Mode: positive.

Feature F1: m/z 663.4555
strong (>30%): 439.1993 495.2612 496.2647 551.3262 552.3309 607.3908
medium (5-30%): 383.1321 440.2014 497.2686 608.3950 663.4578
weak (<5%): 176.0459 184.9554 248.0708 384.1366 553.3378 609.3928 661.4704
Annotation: Best ion formula, uncertain: C42H64O4P+. Another ion of the same compound would help confirm this. Elutes at 8.5 min.

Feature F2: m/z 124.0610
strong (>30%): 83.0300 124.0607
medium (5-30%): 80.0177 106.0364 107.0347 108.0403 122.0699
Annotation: Best ion formula, uncertain: C3H10NO4+. A better scan would help confirm this. Elutes at 9.3 min.

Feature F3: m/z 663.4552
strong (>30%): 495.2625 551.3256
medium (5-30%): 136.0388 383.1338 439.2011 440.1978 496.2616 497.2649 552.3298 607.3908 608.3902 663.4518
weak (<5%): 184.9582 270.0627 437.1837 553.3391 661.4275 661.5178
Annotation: Best ion formula, uncertain: C42H64O4P+. Another ion of the same compound would help confirm this. Elutes at 8.5 min.

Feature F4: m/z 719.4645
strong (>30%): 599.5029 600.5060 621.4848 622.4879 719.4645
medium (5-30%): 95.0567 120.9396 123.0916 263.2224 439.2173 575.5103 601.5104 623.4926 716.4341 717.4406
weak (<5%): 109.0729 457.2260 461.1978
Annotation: A weak lead: PA 36:4, C39H69O8P, [M+Na]+. Confidence 0.50. Elutes at 9.2 min.
Fragment ions: 719.4645 = precursor | 621.4848 = C39H66NaO4+ loss of H3PO4 | 599.5029 = C37H68NaO4+ | 263.2224 = C14H31O4+

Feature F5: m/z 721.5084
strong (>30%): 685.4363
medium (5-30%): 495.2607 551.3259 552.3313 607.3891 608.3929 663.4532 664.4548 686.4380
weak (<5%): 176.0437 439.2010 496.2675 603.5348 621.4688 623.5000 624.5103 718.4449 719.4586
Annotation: Best ion formula, uncertain: C44H70N2O4P+. Another ion of the same compound would help confirm this. Some main peaks are unassigned, so the spectrum may be mixed. Elutes at 8.5 min.

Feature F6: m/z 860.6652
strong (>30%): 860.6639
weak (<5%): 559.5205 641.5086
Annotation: A weak lead: HexCer 43:3;O3, C49H91NO9, [M+Na]+. Another ion of the same compound would help confirm this. Confidence 0.66. Elutes at 8.7 min.
Fragment ions: 860.6639 = precursor | 641.5086 = C39H70NaO5+

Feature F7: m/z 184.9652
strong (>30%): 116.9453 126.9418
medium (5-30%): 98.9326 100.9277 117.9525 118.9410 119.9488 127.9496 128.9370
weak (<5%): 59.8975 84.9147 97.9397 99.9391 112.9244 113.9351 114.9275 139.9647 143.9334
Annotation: Reads as inorganic or metal-containing ion. Confidence 0.80. Elutes at 9.4 min.

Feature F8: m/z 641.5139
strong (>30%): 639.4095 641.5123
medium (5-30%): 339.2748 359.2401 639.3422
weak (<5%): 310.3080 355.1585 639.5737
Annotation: Best ion formula, uncertain: C39H70NaO5+. A better scan would help confirm this. Elutes at 8.8 min.

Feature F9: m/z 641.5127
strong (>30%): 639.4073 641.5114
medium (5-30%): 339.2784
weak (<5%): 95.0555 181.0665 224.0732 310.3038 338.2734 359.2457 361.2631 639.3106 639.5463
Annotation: Best ion formula, uncertain: C39H70NaO5+. A better scan would help confirm this. Elutes at 8.8 min.

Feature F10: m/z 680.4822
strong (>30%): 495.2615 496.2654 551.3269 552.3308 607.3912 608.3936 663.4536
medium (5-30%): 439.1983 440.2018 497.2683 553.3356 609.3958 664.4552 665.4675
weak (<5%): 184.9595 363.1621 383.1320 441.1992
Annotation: Likely Tris(2,4-di-tert-butylphenyl)phosphate, CC(C)(C)c1ccc(OP(=O)(Oc2ccc(C(C)(C)C)cc2C(C)(C)C)Oc2ccc(C(C)(C)C)cc2C(C)(C)C)c(C(C)(C)C)c1 (C42H63O4P, [M+NH4]+). Elutes at 8.5 min.

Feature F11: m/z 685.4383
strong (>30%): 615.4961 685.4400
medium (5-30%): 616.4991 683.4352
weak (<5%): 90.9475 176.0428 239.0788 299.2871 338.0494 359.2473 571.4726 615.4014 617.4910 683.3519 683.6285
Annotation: Best ion formula, uncertain: C42H63NaO4P+. Another ion of the same compound would help confirm this. Elutes at 8.8 min.

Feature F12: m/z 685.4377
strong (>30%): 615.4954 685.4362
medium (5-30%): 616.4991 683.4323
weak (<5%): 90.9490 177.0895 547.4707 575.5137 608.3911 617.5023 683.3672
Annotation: Best ion formula, uncertain: C42H63NaO4P+. Another ion of the same compound would help confirm this. Some main peaks are unassigned, so the spectrum may be mixed. Elutes at 8.7 min.

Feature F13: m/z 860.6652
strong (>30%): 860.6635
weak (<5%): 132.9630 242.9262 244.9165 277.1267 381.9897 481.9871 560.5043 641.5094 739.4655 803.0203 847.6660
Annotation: Best ion formula, uncertain: C49H91NNaO9+. Another ion of the same compound would help confirm this. Elutes at 8.7 min.

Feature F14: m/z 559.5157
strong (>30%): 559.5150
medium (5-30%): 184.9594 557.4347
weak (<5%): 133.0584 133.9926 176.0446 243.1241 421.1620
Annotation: Reads as inorganic or metal-containing ion. A better scan would help confirm this. Confidence 0.78. Elutes at 8.6 min.

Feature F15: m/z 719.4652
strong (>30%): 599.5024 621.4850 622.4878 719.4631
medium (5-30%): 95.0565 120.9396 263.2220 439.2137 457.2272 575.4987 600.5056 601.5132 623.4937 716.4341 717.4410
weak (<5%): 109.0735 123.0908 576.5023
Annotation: A weak lead: PA 36:4, C39H69O8P, [M+Na]+. Confidence 0.51. Elutes at 9.2 min.
Fragment ions: 719.4631 = precursor | 621.4850 = C39H66NaO4+ loss of H3PO4 | 599.5024 = C37H68NaO4+ | 263.2220 = C14H31O4+

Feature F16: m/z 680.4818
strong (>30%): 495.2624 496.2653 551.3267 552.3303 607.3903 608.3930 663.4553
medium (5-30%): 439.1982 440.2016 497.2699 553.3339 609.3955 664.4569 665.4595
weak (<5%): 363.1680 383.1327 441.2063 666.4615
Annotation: Likely Tris(2,4-di-tert-butylphenyl)phosphate, CC(C)(C)c1ccc(OP(=O)(Oc2ccc(C(C)(C)C)cc2C(C)(C)C)Oc2ccc(C(C)(C)C)cc2C(C)(C)C)c(C(C)(C)C)c1 (C42H63O4P, [M+NH4]+). Elutes at 8.5 min.

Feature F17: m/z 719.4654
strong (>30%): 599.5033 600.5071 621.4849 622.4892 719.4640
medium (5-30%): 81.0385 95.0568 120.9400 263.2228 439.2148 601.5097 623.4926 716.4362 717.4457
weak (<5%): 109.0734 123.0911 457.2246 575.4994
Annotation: A weak lead: PA 36:4, C39H69O8P, [M+Na]+. Confidence 0.51. Elutes at 9.2 min.
Fragment ions: 719.4640 = precursor | 621.4849 = C39H66NaO4+ loss of H3PO4 | 599.5033 = C37H68NaO4+ | 263.2228 = C14H31O4+

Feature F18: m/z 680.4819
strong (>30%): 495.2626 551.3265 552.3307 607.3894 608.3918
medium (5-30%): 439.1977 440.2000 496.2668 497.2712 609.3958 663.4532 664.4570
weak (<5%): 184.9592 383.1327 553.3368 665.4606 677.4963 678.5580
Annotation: Best ion formula, uncertain: C42H67NO4P+. Elutes at 8.5 min.

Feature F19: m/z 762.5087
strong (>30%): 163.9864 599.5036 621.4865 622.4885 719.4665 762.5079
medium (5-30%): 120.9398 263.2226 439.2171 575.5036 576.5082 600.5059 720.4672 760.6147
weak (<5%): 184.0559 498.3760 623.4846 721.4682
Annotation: Probably PE 36:4, C41H74NO8P, as [M+Na]+. Another ion of the same compound would help confirm this. Confidence 0.85. Elutes at 9.3 min.
Fragment ions: 762.5079 = precursor | 720.4672 = C39H70NaO8P+• | 263.2226 = C14H31O4+

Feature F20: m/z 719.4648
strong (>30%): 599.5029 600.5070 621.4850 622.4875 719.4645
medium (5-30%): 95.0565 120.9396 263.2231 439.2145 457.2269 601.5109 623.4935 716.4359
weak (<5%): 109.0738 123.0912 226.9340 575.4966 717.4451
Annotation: A weak lead: PA 36:4, C39H69O8P, [M+Na]+. Confidence 0.51. Elutes at 9.3 min.
Fragment ions: 719.4645 = precursor | 621.4850 = C39H66NaO4+ loss of H3PO4 | 599.5029 = C37H68NaO4+ | 263.2231 = C14H31O4+

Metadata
Organism: Phylloporus arenicola
Mass spectrometer: impact HD
Study design: Wild mushroom fruiting bodies collected at a regional mushroom festival were profiled by untargeted LC-MS/MS to catalogue their metabolites. Samples are many different species with no treatment groups; blanks and QC runs are included.
Setting: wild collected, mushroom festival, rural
Material: mushroom fruiting body tissue
Extract: methanol
Title: Mount Pisgah Mushrooms 2019 Samples
MassIVE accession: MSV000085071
